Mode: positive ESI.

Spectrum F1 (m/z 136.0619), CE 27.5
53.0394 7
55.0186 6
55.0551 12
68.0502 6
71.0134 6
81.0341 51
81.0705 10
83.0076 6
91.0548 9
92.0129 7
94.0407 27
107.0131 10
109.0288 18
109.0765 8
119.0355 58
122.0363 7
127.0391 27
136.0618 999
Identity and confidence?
Composition C5H6N5+; not identified further.

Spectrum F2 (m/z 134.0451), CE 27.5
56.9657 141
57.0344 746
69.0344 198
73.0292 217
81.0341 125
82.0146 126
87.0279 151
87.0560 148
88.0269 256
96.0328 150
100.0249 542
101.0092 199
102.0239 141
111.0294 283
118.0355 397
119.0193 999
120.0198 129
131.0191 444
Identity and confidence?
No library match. Formula: undetermined. Small ions: 81.0341 C5H5O+.

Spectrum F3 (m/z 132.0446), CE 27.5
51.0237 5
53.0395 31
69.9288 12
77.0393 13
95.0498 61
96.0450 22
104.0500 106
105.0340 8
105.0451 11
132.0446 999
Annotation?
Composition C8H6NO+; not identified further.

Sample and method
Organism listed for the study: Macadamia ternifolia
Acquired on: Q Exactive
Data set: Reference metabolome of Macadamia ternifolia, several tissues, redundant spectra removed
